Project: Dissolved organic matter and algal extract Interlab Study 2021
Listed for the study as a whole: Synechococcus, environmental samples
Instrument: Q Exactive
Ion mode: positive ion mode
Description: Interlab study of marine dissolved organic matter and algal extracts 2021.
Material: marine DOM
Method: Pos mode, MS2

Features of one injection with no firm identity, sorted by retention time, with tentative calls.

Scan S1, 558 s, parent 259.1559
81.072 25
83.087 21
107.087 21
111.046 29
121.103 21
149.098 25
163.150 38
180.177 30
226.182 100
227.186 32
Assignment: Ion formula probably C13H23O5+.
Peak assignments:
81.072 = C6H9+ loss of C7H14O5
83.087 = C6H11+ loss of C7H12O5
107.087 = C8H11+ loss of C5H12O5
111.046 = C6H7O2+ loss of C7H16O3
149.098 = C10H13O+ loss of C3H10O4
163.150 = C12H19+ loss of CH4O5

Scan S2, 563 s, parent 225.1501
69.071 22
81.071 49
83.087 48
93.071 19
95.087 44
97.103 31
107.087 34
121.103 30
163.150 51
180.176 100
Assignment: The ion is C13H21O3+.
Peak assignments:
69.071 = C5H9+ loss of C8H12O3
81.071 = C6H9+ loss of C7H12O3
83.087 = C6H11+ loss of C7H10O3
93.071 = C7H9+ loss of C6H12O3
95.087 = C7H11+ loss of C6H10O3
97.103 = C7H13+ loss of C6H8O3
107.087 = C8H11+ loss of C5H10O3
163.150 = C12H19+ loss of CH2O3

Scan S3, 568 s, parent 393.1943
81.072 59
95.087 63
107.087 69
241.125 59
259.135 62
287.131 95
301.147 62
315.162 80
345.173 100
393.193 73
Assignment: Likely formula C21H28O7 ([M+H]+, ion C21H29O7+).
Peak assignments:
81.072 = C6H9+
95.087 = C7H11+
107.087 = C8H11+
241.125 = C16H17O2+ loss of C5H12O5
259.135 = C16H19O3+ loss of C5H10O4
287.131 = C17H19O4+ loss of C4H10O3
301.147 = C18H21O4+ loss of C3H8O3
315.162 = C19H23O4+ loss of C2H6O3
345.173 = C20H25O5+ loss of CH4O2
393.193 = C21H29O7+ (precursor)

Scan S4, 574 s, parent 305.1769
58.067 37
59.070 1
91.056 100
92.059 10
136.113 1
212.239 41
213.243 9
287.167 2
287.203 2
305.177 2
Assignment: Ion formula probably C18H25O4+.
Peak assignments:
91.056 = C7H7+
305.177 = C18H25O4+ (precursor)

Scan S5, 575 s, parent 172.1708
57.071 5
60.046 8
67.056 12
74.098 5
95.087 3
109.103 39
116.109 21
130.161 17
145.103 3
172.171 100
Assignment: Tentatively N,N-Dibutylacetamide, CCCCN(CCCC)C(C)=O (C10H21NO, [M+H]+). A better scan would help confirm this.
Candidates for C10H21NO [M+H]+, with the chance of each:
N,N-Dibutylacetamide, CCCCN(CCCC)C(C)=O 66%
something else 34%
Peak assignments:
57.071 = C4H9+ loss of C6H13NO
60.046 = C2H6NO+ loss of C8H16
67.056 = C5H7+ loss of C5H15NO
74.098 = C4H12N+ loss of C6H10O
95.087 = C7H11+ loss of C3H11NO
109.103 = C8H13+ loss of C2H9NO
116.109 = C6H14NO+ loss of C4H8
130.161 = C8H20N+ loss of C2H2O
172.171 = C10H22NO+ (precursor)

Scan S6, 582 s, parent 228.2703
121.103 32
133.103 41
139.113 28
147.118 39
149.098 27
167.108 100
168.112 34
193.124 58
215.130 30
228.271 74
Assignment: Ion formula probably C15H34N+. This spectrum alone may not be enough to confirm it. Some main peaks are unassigned, so the spectrum may be mixed.

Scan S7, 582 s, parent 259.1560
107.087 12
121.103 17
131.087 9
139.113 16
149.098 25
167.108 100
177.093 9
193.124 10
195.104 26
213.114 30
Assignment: Tentatively dimethyl 4-oxoundecanedioate, COC(=O)CCCCCCC(=O)CCC(=O)OC or a related isomer (C13H22O5, [M+H]+).
Candidates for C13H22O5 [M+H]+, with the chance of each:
dimethyl 4-oxoundecanedioate, COC(=O)CCCCCCC(=O)CCC(=O)OC 14%
something else 86%
Peak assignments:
107.087 = C8H11+ loss of C5H12O5
131.087 = C10H11+ loss of C3H12O5
139.113 = C9H15O+ loss of C4H8O4
149.098 = C10H13O+ loss of C3H10O4
167.108 = C10H15O2+ loss of C3H8O3
177.093 = C11H13O2+ loss of C2H10O3
193.124 = C12H17O2+ loss of CH6O3
195.104 = C11H15O3+ loss of C2H8O2
213.114 = C11H17O4+ loss of C2H6O

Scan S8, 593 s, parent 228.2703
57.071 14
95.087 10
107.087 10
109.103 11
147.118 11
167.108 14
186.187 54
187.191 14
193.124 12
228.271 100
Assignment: Ion formula probably C15H34N+. Some main peaks are unassigned, so the spectrum may be mixed.

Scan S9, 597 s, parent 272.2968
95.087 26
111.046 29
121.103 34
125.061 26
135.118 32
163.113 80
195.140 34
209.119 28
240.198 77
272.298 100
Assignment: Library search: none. No formula scored well.

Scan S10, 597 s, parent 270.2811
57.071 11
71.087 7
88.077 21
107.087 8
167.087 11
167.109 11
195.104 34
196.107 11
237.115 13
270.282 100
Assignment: Ion formula probably C17H36NO+.

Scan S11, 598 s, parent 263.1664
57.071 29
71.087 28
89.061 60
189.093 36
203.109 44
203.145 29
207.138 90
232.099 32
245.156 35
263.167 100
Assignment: Likely formula C16H22O3 ([M+H]+, ion C16H23O3+).
Peak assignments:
57.071 = C4H9+
71.087 = C5H11+ loss of C11H12O3
189.093 = C12H13O2+ loss of C4H10O
203.109 = C13H15O2+ loss of C3H8O
203.145 = C14H19O+ loss of C2H4O2
245.156 = C16H21O2+ loss of H2O
263.167 = C16H23O3+ (precursor)

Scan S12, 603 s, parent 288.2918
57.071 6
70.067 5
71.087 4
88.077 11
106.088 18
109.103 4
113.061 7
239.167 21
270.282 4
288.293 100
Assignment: The ion is C17H38NO2+.
Peak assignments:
57.071 = C4H9+
71.087 = C5H11+
109.103 = C8H13+ loss of C9H25NO2
270.282 = C17H36NO+ loss of H2O
288.293 = C17H38NO2+ (precursor)

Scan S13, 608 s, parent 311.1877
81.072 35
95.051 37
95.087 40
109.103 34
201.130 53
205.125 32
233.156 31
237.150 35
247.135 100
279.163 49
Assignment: Likely formula C17H26O5 ([M+H]+, ion C17H27O5+).
Peak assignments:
81.072 = C6H9+
95.051 = C6H7O+
95.087 = C7H11+
109.103 = C8H13+
201.130 = C14H17O+ loss of C3H10O4
205.125 = C13H17O2+ loss of C4H10O3
233.156 = C15H21O2+ loss of C2H6O3
237.150 = C14H21O3+ loss of C3H6O2
247.135 = C15H19O3+ loss of C2H8O2
279.163 = C16H23O4+ loss of CH4O

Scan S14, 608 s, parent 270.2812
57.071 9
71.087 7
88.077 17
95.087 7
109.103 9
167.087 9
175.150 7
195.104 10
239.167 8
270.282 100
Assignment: Ion formula probably C17H36NO+.

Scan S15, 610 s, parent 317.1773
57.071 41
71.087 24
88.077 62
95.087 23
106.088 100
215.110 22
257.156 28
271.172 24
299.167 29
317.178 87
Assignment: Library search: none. No formula scored well. Neutral losses: H2O to 299.167, CH2O2 to 271.172, C2H4O2 to 257.156. Fragments with one fitting formula: 106.088 C4H12NO2+, 95.087 C7H11+, 88.077 C4H10NO+, 71.087 C5H11+.

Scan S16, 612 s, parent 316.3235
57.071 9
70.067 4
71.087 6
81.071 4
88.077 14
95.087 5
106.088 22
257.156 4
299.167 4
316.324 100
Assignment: Ion formula probably C19H42NO2+.
Candidates, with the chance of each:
Methyl stearate, CCCCCCCCCCCCCCCCCC(=O)OC as [M+NH4]+ 23%
FA 19:0, CCCCCCCCCCCCCCCCCCC(=O)O as [M+NH4]+ 19%
2-[2-hydroxyethyl(pentadecyl)amino]ethanol, CCCCCCCCCCCCCCCN(CCO)CCO as [M+H]+ 9%
something else 49%
Peak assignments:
57.071 = C4H9+
70.067 = C4H8N+
71.087 = C5H11+
81.071 = C6H9+
88.077 = C4H10NO+
95.087 = C7H11+
106.088 = C4H12NO2+
316.324 = C19H42NO2+ (precursor)

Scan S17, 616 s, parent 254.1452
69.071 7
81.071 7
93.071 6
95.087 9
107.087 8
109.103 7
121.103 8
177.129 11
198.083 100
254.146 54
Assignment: Tentatively Irgarol, CSc1nc(NC2CC2)nc(NC(C)(C)C)n1 or a related isomer (C11H19N5S, [M+H]+).
Peak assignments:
69.071 = C5H9+ loss of C6H11N5S
81.071 = C6H9+ loss of C5H11N5S
93.071 = C7H9+ loss of C4H11N5S
95.087 = C7H11+ loss of C4H9N5S
107.087 = C8H11+ loss of C3H9N5S
109.103 = C8H13+ loss of C3H7N5S
198.083 = C7H12N5S+ loss of C4H8
254.146 = C11H20N5S+ (precursor)

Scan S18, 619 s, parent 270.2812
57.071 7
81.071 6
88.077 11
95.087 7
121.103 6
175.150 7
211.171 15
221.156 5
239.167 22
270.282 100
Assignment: Ion formula probably C17H36NO+.

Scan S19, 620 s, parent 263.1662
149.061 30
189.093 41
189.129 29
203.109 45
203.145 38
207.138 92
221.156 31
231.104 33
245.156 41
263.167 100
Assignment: The ion is C16H23O3+.
Peak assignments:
149.061 = C9H9O2+ loss of C7H14O
189.093 = C12H13O2+ loss of C4H10O
189.129 = C13H17O+ loss of C3H6O2
203.109 = C13H15O2+ loss of C3H8O
203.145 = C14H19O+ loss of C2H4O2
221.156 = C14H21O2+ loss of C2H2O
245.156 = C16H21O2+ loss of H2O
263.167 = C16H23O3+ (precursor)

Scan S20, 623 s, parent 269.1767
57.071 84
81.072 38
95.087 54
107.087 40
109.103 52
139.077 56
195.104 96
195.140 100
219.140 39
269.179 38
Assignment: Likely formula C15H24O4 ([M+H]+, ion C15H25O4+).
Peak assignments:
57.071 = C4H9+
81.072 = C6H9+ loss of C9H16O4
95.087 = C7H11+ loss of C8H14O4
107.087 = C8H11+ loss of C7H14O4
109.103 = C8H13+ loss of C7H12O4
139.077 = C8H11O2+ loss of C7H14O2
195.104 = C11H15O3+ loss of C4H10O
195.140 = C12H19O2+ loss of C3H6O2
219.140 = C14H19O2+ loss of CH6O2
269.179 = C15H25O4+ (precursor)

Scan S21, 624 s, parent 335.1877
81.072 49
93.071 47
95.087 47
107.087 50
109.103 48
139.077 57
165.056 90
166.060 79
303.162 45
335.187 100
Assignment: Ion formula probably C19H27O5+.
Peak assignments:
81.072 = C6H9+
93.071 = C7H9+
95.087 = C7H11+
107.087 = C8H11+
109.103 = C8H13+
139.077 = C8H11O2+ loss of C11H16O3
165.056 = C9H9O3+ loss of C10H18O2
303.162 = C18H23O4+ loss of CH4O
335.187 = C19H27O5+ (precursor)

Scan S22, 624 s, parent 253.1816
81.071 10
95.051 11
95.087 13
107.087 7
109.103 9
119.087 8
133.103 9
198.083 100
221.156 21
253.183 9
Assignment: The ion is C15H25O3+. Some main peaks are unassigned, so the spectrum may be mixed.

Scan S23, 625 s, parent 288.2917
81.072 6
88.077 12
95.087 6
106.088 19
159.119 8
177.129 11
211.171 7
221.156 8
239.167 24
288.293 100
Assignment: Ion formula probably C17H38NO2+.

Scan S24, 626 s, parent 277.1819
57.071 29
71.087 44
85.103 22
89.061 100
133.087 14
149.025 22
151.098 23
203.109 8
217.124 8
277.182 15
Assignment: Likely formula C17H24O3 ([M+H]+, ion C17H25O3+).
Peak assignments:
57.071 = C4H9+
71.087 = C5H11+
85.103 = C6H13+ loss of C11H12O3
149.025 = C8H5O3+ loss of C9H20
203.109 = C13H15O2+ loss of C4H10O
217.124 = C14H17O2+ loss of C3H8O
277.182 = C17H25O3+ (precursor)

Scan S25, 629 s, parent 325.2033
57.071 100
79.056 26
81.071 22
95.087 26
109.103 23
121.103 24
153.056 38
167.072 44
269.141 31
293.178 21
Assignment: Likely formula C18H28O5 ([M+H]+, ion C18H29O5+).
Peak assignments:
57.071 = C4H9+
79.056 = C6H7+
81.071 = C6H9+
95.087 = C7H11+
109.103 = C8H13+
153.056 = C8H9O3+ loss of C10H20O2
167.072 = C9H11O3+ loss of C9H18O2
269.141 = C14H21O5+ loss of C4H8
293.178 = C17H25O4+ loss of CH4O

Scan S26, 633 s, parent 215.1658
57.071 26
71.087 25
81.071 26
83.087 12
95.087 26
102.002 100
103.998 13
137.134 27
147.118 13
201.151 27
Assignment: Likely formula C12H22O3 ([M+H]+, ion C12H23O3+).
Peak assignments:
57.071 = C4H9+ loss of C8H14O3
71.087 = C5H11+ loss of C7H12O3
81.071 = C6H9+ loss of C6H14O3
83.087 = C6H11+ loss of C6H12O3
95.087 = C7H11+ loss of C5H12O3
137.134 = C10H17+ loss of C2H6O3
147.118 = C11H15+ loss of CH8O3
201.151 = C11H21O3+ loss of CH2

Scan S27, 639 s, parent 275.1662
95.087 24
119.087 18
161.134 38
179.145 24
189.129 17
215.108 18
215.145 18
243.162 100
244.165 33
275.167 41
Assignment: The ion is C17H23O3+.
Peak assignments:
95.087 = C7H11+ loss of C10H12O3
119.087 = C9H11+ loss of C8H12O3
161.134 = C12H17+ loss of C5H6O3
179.145 = C12H19O+ loss of C5H4O2
189.129 = C13H17O+ loss of C4H6O2
215.108 = C14H15O2+ loss of C3H8O
215.145 = C15H19O+ loss of C2H4O2
275.167 = C17H23O3+ (precursor)

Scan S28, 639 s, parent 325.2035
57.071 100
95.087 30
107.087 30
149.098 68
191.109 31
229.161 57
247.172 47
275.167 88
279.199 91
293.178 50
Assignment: Likely formula C18H28O5 ([M+H]+, ion C18H29O5+).
Peak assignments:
57.071 = C4H9+
95.087 = C7H11+
107.087 = C8H11+
149.098 = C10H13O+ loss of C8H16O4
191.109 = C12H15O2+ loss of C6H14O3
229.161 = C16H21O+ loss of C2H8O4
247.172 = C16H23O2+ loss of C2H6O3
275.167 = C17H23O3+ loss of CH6O2
279.199 = C17H27O3+ loss of CH2O2
293.178 = C17H25O4+ loss of CH4O

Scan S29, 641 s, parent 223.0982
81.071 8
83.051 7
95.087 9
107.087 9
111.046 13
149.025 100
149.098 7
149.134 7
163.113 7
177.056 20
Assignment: Likely Diethyl phthalate, CCOC(=O)c1ccccc1C(=O)OCC (C12H14O4, [M+H]+).
Candidates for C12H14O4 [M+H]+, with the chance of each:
Diethyl phthalate, CCOC(=O)c1ccccc1C(=O)OCC 80%
3,3-diethoxy-2-benzofuran-1-one, CCOC1(OCC)OC(=O)c2ccccc21 6%
2,2-diethoxy-1-benzofuran-3-one, CCOC1(OCC)Oc2ccccc2C1=O 4%
something else 10%
Peak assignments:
81.071 = C6H9+ loss of C6H6O4
83.051 = C5H7O+ loss of C7H8O3
95.087 = C7H11+ loss of C5H4O4
107.087 = C8H11+ loss of C4H4O4
111.046 = C6H7O2+ loss of C6H8O2
149.025 = C8H5O3+ loss of C4H10O
149.098 = C10H13O+ loss of C2H2O3
177.056 = C10H9O3+ loss of C2H6O

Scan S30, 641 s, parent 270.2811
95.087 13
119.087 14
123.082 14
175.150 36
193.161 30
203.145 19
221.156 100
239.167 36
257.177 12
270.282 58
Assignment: The ion is C17H36NO+. This ion alone may not settle the call. Some main peaks are unassigned, so the spectrum may be mixed.

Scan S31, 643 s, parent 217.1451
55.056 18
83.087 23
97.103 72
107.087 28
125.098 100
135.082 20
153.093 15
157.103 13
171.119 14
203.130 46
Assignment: Tentatively 10-Methoxy-10-oxodecanoic acid, COC(=O)CCCCCCCCC(=O)O or a related isomer (C11H20O4, [M+H]+).
Candidates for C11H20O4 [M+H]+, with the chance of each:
Dimethyl azelate, COC(=O)CCCCCCCC(=O)OC 16%
azelaic acid monoethyl ester, CCOC(=O)CCCCCCCC(=O)O 7%
10-Methoxy-10-oxodecanoic acid, COC(=O)CCCCCCCCC(=O)O 6%
something else 71%
Peak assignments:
55.056 = C4H7+ loss of C7H14O4
83.087 = C6H11+ loss of C5H10O4
97.103 = C7H13+ loss of C4H8O4
107.087 = C8H11+ loss of C3H10O4
125.098 = C8H13O+ loss of C3H8O3
153.093 = C9H13O2+ loss of C2H8O2
203.130 = C10H19O4+ loss of CH2

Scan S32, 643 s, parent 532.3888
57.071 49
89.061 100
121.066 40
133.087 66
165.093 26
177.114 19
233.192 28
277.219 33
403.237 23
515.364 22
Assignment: Tentatively CC(C)(C)CC(C)(C)c1ccc(OCCOCCOCCOCCOCCOCCOCCO)cc1 or a related isomer (C28H50O8, [M+NH4]+). Likely class: Benzene and substituted derivatives.
Candidates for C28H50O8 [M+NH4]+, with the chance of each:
CC(C)(C)CC(C)(C)c1ccc(OCCOCCOCCOCCOCCOCCOCCO)cc1 48%
something else 52%
Peak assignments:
57.071 = C4H9+
121.066 = C8H9O+
165.093 = C10H13O2+
233.192 = C16H25O+
277.219 = C18H29O2+
403.237 = C20H35O8+ loss of C8H19N
515.364 = C28H51O8+ loss of NH3

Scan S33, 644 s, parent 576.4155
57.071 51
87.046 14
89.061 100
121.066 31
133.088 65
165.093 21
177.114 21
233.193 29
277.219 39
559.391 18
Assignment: Tentatively Anapoe-X-114, CC(C)(C)CC(C)(C)c1ccc(OCCOCCOCCOCCOCCOCCOCCOCCO)cc1 (C30H54O9, [M+NH4]+).
Candidates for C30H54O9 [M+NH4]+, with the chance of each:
Anapoe-X-114, CC(C)(C)CC(C)(C)c1ccc(OCCOCCOCCOCCOCCOCCOCCOCCO)cc1 54%
CCCCCCCCc1ccc(OCCOCCOCCOCCOCCOCCOCCOCCO)cc1 11%
something else 35%
Peak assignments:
57.071 = C4H9+
87.046 = C4H7O2+
89.061 = C4H9O2+
121.066 = C8H9O+
165.093 = C10H13O2+
177.114 = C8H17O4+
233.193 = C16H25O+
277.219 = C18H29O2+
559.391 = C30H55O9+ loss of NH3

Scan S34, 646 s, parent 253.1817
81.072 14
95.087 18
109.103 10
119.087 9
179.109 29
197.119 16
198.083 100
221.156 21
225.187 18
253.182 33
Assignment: The ion is C15H25O3+.
Peak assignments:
81.072 = C6H9+ loss of C9H16O3
95.087 = C7H11+ loss of C8H14O3
109.103 = C8H13+ loss of C7H12O3
119.087 = C9H11+ loss of C6H14O3
179.109 = C11H15O2+ loss of C4H10O
197.119 = C11H17O3+ loss of C4H8
221.156 = C14H21O2+ loss of CH4O
225.187 = C14H25O2+ loss of CO
253.182 = C15H25O3+ (precursor)
